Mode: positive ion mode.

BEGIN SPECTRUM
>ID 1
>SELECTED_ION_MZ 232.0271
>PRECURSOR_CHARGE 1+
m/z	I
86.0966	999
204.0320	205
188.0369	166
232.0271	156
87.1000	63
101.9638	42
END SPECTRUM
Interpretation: Mass differences fit CO to 204.0320, CO2 to 188.0369. RT 0.4 min.

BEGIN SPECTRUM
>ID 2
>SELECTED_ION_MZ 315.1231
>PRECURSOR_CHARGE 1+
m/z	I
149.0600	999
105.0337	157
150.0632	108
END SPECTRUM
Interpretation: [M+H]+ of C18H18O5, probably Diethylene glycol dibenzoate, O=C(OCCOCCOC(=O)c1ccccc1)c1ccccc1. (p = 0.84). RT 0.4 min.
Chance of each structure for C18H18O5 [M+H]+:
  84% Diethylene glycol dibenzoate, O=C(OCCOCCOC(=O)c1ccccc1)c1ccccc1
  16% other
Fragment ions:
  m/z 149.0600 C9H9O2+ (*CCOC(=O)c1ccccc1)
  m/z 105.0337 C7H5O+ benzoyl

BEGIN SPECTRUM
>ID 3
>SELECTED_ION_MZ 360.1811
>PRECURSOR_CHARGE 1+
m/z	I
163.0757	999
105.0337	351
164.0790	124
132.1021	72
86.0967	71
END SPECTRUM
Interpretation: [M+NH4]+ of C20H22O5; best candidate, uncertain: Di(propylene glycol) dibenzoate, CC(COCC(C)OC(=O)c1ccccc1)OC(=O)c1ccccc1. Class: Benzene and substituted derivatives. (p = 0.62). RT 0.3 min.
Chance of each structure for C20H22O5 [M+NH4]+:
  62% Di(propylene glycol) dibenzoate, CC(COCC(C)OC(=O)c1ccccc1)OC(=O)c1ccccc1
  14% 2-(2-benzoyloxypropoxy)propyl benzoate, CC(COC(=O)c1ccccc1)OCC(C)OC(=O)c1ccccc1
  6% 2-(1-benzoyloxypropan-2-yloxy)propyl benzoate, CC(COC(=O)c1ccccc1)OC(C)COC(=O)c1ccccc1
  4% 3-(3-benzoyloxypropoxy)propyl benzoate, O=C(OCCCOCCCOC(=O)c1ccccc1)c1ccccc1
  14% other
Fragment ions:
  m/z 163.0757 C10H11O2+
  m/z 105.0337 C7H5O+

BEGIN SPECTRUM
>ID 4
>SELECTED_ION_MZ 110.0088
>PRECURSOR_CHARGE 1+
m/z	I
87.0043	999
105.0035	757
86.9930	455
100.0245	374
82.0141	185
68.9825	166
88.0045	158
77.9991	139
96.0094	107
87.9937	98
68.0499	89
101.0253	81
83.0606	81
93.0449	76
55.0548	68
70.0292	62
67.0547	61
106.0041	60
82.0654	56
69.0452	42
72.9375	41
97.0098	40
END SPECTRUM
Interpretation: Probably not a sample metabolite as such: magnesium adduct ion, MgC3H4NO2+. (p = 0.96). RT 0.4 min.

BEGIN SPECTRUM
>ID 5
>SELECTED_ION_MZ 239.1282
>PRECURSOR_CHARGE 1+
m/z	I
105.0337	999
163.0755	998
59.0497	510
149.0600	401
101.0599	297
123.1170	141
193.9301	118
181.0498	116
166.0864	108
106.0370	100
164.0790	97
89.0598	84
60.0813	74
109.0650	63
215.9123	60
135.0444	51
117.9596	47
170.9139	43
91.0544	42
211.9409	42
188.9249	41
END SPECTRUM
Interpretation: Tentative composition C13H19O4+. (p = 0.71). RT 0.4 min.
Fragment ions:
  m/z 181.0498 C9H9O4+ (loss of C4H10)
  m/z 163.0755 C10H11O2+ (loss of C3H8O2)
  m/z 149.0600 C9H9O2+ (loss of C4H10O2)
  m/z 135.0444 C8H7O2+
  m/z 123.1170 C9H15+
  m/z 109.0650 C7H9O+
  m/z 105.0337 C7H5O+
  m/z 101.0599 C5H9O2+
  m/z 91.0544 C7H7+
  m/z 89.0598 C4H9O2+
  m/z 59.0497 C3H7O+

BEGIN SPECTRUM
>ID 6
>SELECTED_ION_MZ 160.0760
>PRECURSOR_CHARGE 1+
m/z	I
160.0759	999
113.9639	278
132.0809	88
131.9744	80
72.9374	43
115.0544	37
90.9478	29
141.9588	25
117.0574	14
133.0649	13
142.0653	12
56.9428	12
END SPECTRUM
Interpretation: Composition C10H10NO+; not identified further. RT 0.4 min.

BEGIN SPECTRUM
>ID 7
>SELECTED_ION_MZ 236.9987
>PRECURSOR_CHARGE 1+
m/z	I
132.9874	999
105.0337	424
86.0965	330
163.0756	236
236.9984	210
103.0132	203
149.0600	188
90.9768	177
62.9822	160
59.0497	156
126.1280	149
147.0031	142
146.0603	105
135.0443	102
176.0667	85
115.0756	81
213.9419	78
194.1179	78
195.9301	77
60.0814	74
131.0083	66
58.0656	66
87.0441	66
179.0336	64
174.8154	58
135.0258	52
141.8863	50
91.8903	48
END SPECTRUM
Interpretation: Likely inorganic or metal-containing ion. A better scan would help confirm this. (p = 0.78). RT 0.4 min.

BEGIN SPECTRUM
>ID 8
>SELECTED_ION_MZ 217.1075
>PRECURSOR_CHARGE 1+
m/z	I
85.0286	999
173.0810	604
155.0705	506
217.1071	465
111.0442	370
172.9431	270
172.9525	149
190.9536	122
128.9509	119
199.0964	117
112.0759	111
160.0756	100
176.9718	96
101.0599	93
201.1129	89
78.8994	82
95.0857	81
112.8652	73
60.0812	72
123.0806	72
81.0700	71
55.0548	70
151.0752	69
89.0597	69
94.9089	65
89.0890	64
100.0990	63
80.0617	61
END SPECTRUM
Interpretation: Tentative composition C10H17O5+. (p = 0.55). RT 0.4 min.
Fragment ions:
  m/z 217.1071 C10H17O5+ precursor
  m/z 199.0964 C10H15O4+ (loss of H2O)
  m/z 173.0810 C8H13O4+ (loss of C2H4O)
  m/z 155.0705 C8H11O3+ (loss of C2H6O2)
  m/z 151.0752 C9H11O2+ (loss of CH6O3)
  m/z 123.0806 C8H11O+ (loss of C2H6O4)
  m/z 111.0442 C6H7O2+
  m/z 101.0599 C5H9O2+
  m/z 95.0857 C7H11+
  m/z 89.0597 C4H9O2+
  m/z 85.0286 C4H5O2+
  m/z 81.0700 C6H9+
  m/z 55.0548 C4H7+

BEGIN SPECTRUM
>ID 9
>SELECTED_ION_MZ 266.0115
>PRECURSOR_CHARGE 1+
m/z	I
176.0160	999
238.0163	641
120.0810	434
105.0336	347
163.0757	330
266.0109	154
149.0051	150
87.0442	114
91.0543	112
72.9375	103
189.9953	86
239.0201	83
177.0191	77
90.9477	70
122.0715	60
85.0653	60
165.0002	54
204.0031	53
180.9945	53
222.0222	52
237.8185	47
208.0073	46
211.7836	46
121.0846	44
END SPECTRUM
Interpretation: Probably not a sample metabolite as such: iron adduct ion, FeC10H12NO4+. (p = 0.73). RT 0.5 min.

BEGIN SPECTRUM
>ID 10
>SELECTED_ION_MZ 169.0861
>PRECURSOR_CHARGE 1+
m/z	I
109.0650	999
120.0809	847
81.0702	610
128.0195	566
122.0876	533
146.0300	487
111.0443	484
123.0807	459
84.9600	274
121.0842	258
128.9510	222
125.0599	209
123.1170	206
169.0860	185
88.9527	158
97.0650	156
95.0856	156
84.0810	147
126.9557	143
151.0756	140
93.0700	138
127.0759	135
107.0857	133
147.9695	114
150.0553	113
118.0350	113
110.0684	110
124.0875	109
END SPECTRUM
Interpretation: Mass differences fit H2O to 151.0756, CH2O2 to 123.0807, C2H4O2 to 109.0650, C2H2O3 to 95.0856. Low-mass fragments fit 127.0759 C7H11O2+, 125.0599 C7H9O2+, 124.0875 C6H10N3+, 123.0807 C8H11O+, 120.0809 C8H10N+, 111.0443 C6H7O2+, 109.0650 C7H9O+, 107.0857 C8H11+, 97.0650 C6H9O+, 95.0856 C7H11+, 93.0700 C7H9+, 81.0702 C6H9+. RT 0.5 min.

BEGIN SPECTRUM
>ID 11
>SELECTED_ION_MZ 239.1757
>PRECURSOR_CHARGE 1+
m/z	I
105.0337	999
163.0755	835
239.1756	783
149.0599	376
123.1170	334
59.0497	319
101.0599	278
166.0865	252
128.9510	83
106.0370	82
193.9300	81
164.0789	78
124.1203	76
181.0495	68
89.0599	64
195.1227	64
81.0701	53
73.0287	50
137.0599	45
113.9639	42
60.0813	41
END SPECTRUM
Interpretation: Tentative composition C13H23N2O2+. This spectrum alone may not be enough to confirm it. (p = 0.77). RT 0.5 min.
Chance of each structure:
  21% 1-(2,2,6,6-tetramethylpiperidin-4-yl)pyrrolidine-2,5-dione, CC1(C)CC(N2C(=O)CCC2=O)CC(C)(C)N1 as [M+H]+
  7% 1-(2,2,6,6-tetramethylpiperidin-4-yl)pyrrolidine-2,4-dione, CC1(C)CC(N2CC(=O)CC2=O)CC(C)(C)N1 as [M+H]+
  6% 3-(2,2,6,6-tetramethylpiperidin-4-yl)pyrrolidine-2,5-dione, CC1(C)CC(C2CC(=O)NC2=O)CC(C)(C)N1 as [M+H]+
  3% CC1(C)CC(NC(=O)CCC(=O)O)CC(C)(C)N1 as [M+H-H2O]+
  63% other
Fragment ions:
  m/z 239.1756 C13H23N2O2+ precursor
  m/z 166.0865 C9H12NO2+ (loss of C4H11N)
  m/z 137.0599 C8H9O2+
  m/z 123.1170 C9H15+
  m/z 105.0337 C7H5O+
  m/z 101.0599 C5H9O2+
  m/z 81.0701 C6H9+
  m/z 73.0287 C3H5O2+
  m/z 60.0813 C3H10N+
  m/z 59.0497 C3H7O+

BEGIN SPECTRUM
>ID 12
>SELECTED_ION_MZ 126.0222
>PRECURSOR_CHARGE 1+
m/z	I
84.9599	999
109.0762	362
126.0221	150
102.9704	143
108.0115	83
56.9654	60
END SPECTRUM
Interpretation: Composition C2H8NO3S+; not identified further. Some main peaks are unassigned, so the spectrum may be mixed. RT 0.3 min.

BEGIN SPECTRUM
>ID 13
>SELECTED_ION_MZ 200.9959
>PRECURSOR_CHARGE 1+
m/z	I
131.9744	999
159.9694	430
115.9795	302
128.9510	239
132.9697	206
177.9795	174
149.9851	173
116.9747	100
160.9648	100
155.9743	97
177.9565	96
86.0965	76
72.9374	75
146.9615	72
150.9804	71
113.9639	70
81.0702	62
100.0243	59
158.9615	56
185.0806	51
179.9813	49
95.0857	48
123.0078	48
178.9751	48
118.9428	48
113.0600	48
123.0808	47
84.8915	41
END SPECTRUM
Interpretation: Likely inorganic or metal-containing ion. (p = 0.80). RT 0.4 min.

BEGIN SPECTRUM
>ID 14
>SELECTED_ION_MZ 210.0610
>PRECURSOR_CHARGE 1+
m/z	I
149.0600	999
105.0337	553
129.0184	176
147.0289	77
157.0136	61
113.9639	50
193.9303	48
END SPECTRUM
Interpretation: Composition C6H12NO7+; not identified further. A better scan would help confirm this. Some main peaks are unassigned, so the spectrum may be mixed. RT 0.4 min.

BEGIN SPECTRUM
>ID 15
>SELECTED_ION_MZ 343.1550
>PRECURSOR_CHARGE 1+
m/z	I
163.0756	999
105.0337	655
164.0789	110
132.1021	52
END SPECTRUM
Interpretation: Tentatively Di(propylene glycol) dibenzoate, CC(COCC(C)OC(=O)c1ccccc1)OC(=O)c1ccccc1 or a related isomer (C20H22O5, [M+H]+). A better scan would help confirm this. (p = 0.69). RT 0.4 min.
Chance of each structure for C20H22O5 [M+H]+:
  39% Di(propylene glycol) dibenzoate, CC(COCC(C)OC(=O)c1ccccc1)OC(=O)c1ccccc1
  24% 2-(2-benzoyloxypropoxy)propyl benzoate, CC(COC(=O)c1ccccc1)OCC(C)OC(=O)c1ccccc1
  10% 3-(3-benzoyloxypropoxy)propyl benzoate, O=C(OCCCOCCCOC(=O)c1ccccc1)c1ccccc1
  27% other
Fragment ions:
  m/z 163.0756 C10H11O2+
  m/z 105.0337 C7H5O+

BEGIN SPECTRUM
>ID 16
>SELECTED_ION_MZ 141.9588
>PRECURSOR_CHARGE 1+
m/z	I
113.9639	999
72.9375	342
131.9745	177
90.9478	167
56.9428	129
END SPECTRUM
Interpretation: Likely inorganic or metal-containing ion. (p = 0.80). RT 0.3 min.

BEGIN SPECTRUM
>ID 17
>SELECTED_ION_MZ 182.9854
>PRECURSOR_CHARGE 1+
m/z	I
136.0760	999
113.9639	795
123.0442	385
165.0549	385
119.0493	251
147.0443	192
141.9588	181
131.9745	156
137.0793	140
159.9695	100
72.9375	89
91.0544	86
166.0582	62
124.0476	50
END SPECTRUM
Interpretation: Probably not a sample metabolite as such: iron adduct ion, FeC5H7N2O2+. (p = 0.77). RT 0.3 min.

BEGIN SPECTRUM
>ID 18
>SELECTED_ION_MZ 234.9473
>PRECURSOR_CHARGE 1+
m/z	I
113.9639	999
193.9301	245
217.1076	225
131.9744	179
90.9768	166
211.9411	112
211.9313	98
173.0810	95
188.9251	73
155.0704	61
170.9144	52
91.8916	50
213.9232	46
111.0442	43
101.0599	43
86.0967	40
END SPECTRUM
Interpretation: Likely inorganic or metal-containing ion. (p = 0.80). RT 0.5 min.

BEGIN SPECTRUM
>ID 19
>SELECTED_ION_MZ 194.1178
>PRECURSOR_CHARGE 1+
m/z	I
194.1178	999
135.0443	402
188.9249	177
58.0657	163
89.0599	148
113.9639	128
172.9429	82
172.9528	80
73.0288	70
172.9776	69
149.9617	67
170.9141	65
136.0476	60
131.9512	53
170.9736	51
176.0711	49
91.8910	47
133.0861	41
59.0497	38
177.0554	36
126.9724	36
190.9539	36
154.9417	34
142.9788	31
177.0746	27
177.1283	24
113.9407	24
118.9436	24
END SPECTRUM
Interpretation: C11H16NO2+; most likely C11H15NO2 as [M+H]+. No structure assigned. RT 0.4 min.

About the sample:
Sample origin: Mus musculus
Instrument: Q Exactive
Study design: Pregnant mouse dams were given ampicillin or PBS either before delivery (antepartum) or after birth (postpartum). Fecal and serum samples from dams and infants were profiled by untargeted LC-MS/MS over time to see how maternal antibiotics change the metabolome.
Method: C18 positive mode DDA Q Exactive
Material: serum
Project: Maternal Infant Mouse Antibiotics
